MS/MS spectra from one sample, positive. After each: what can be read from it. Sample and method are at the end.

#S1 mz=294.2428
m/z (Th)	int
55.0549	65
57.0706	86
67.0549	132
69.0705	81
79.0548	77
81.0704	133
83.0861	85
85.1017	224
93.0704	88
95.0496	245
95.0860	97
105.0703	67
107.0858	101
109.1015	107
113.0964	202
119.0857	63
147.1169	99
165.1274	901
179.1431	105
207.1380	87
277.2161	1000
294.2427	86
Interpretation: Composition C18H32NO2+; not identified further. Estimated probability 0.99. Retention time: 10.3 min.
Annotated peaks: 55.0549: C4H7+; 57.0706: C4H9+; 67.0549: C5H7+; 69.0705: C5H9+; 79.0548: C6H7+; 81.0704: C6H9+; 83.0861: C6H11+; 85.1017: C6H13+; 93.0704: C7H9+; 95.0496: C6H7O+ (loss of C12H25NO); 95.0860: C7H11+ (loss of C11H21NO2); 105.0703: C8H9+ (loss of C10H23NO2); 107.0858: C8H11+ (loss of C10H21NO2); 109.1015: C8H13+ (loss of C10H19NO2); 113.0964: C7H13O+ (loss of C11H19NO); 119.0857: C9H11+ (loss of C9H21NO2); 147.1169: C11H15+ (loss of C7H17NO2); 165.1274: C11H17O+ (loss of C7H15NO); 179.1431: C12H19O+ (loss of C6H13NO); 207.1380: C13H19O2+ (loss of C5H13N); 294.2427: precursor

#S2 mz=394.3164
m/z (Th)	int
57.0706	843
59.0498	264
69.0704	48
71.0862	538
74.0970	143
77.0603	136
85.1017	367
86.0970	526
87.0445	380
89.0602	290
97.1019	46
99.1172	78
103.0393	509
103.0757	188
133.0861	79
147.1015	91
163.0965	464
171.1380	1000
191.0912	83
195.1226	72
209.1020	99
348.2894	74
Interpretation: Ion formula probably C20H44NO6+. Estimated probability 0.81. Retention time: 10.3 min.
Annotated peaks: 57.0706: C4H9+; 59.0498: C3H7O+; 69.0704: C5H9+; 71.0862: C5H11+; 74.0970: C4H12N+; 77.0603: C3H9O2+; 85.1017: C6H13+; 86.0970: C5H12N+; 87.0445: C4H7O2+; 89.0602: C4H9O2+; 97.1019: C7H13+; 99.1172: C7H15+; 103.0393: C4H7O3+; 103.0757: C5H11O2+; 133.0861: C6H13O3+; 147.1015: C7H15O3+; 163.0965: C7H15O4+; 171.1380: C10H19O2+; 191.0912: C8H15O5+; 195.1226: C8H19O5+ (loss of C12H25NO); 209.1020: C8H17O6+ (loss of C12H27N)

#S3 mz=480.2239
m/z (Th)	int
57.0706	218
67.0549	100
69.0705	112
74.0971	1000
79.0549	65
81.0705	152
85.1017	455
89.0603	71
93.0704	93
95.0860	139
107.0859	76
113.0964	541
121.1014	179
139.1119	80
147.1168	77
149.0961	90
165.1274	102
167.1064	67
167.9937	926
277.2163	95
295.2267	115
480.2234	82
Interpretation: Formula candidates: C25H38NO4S2+ (88% of fragment height); C24H34NO9+ (88% of fragment height). Low-mass fragments fit 165.1274 C11H17O+, 149.0961 C10H13O+, 147.1168 C11H15+, 139.1119 C9H15O+, 121.1014 C9H13+, 113.0964 C7H13O+, 107.0859 C8H11+, 95.0860 C7H11+, 93.0704 C7H9+, 89.0603 C4H9O2+, 85.1017 C6H13+, 81.0705 C6H9+, 79.0549 C6H7+, 74.0971 C4H12N+, 69.0705 C5H9+, 67.0549 C5H7+. Retention time: 10.4 min.

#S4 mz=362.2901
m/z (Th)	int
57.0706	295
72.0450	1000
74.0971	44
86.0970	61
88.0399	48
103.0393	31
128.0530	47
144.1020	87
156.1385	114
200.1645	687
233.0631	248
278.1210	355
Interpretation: Ion formula probably C19H40NO5+. Estimated probability 0.89. Retention time: 10.4 min.
Annotated peaks: 57.0706: C4H9+; 72.0450: C3H6NO+; 74.0971: C4H12N+; 86.0970: C5H12N+; 88.0399: C3H6NO2+; 144.1020: C7H14NO2+; 156.1385: C9H18NO+; 200.1645: C11H22NO2+ (loss of C8H18O3)

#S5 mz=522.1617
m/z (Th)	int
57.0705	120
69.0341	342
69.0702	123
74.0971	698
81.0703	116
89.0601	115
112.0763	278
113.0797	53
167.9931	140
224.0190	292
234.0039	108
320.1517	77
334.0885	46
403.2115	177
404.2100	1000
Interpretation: Low-mass fragments fit 112.0763 C6H10NO+, 89.0601 C4H9O2+, 81.0703 C6H9+, 74.0971 C4H12N+, 69.0702 C5H9+, 69.0341 C4H5O+, 57.0705 C4H9+. Retention time: 10.3 min.

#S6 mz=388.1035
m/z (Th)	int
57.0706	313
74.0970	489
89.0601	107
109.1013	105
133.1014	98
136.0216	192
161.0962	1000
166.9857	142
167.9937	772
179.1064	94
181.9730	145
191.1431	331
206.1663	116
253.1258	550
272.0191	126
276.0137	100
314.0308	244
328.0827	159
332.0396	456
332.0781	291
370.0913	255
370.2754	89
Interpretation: Formula candidates: C20H22NO3S2+ (75% of fragment height). Precursor loses C2H4O2 to 328.0827. Low-mass fragments fit 161.0962 C11H13O+, 133.1014 C10H13+, 109.1013 C8H13+, 89.0601 C4H9O2+, 74.0970 C4H12N+, 57.0706 C4H9+. Retention time: 10.4 min.

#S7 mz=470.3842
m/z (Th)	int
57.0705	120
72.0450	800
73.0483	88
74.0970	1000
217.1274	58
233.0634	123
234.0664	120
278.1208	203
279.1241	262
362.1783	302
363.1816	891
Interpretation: Low-mass fragments fit 74.0970 C4H12N+, 72.0450 C3H6NO+, 57.0705 C4H9+. Retention time: 10.4 min.

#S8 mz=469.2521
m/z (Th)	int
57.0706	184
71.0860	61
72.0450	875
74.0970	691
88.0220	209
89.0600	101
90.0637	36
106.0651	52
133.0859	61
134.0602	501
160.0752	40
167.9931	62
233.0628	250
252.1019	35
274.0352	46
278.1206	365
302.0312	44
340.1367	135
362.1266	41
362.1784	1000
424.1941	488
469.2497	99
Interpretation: Low-mass fragments fit 134.0602 C8H8NO+, 133.0859 C6H13O3+, 106.0651 C7H8N+, 89.0600 C4H9O2+, 74.0970 C4H12N+, 72.0450 C3H6NO+, 71.0860 C5H11+. Retention time: 10.4 min.

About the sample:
Acquired on: Q Exactive HF
Study design: Exo-metabolomics of culture supernatant from iron oxidizing bacteria, compared with medium blanks. Supernatants were solid phase extracted and analysed by untargeted LC-MS/MS.
Preparation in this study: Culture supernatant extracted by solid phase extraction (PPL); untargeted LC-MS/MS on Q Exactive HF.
Run details: material: culture supernatant; extract: solid phase extraction (PPL)
Study: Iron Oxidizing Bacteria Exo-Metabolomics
Tags: Non-targeted Metabolomics, Iron Oxidizing Bacteria, Exo-Metabolome
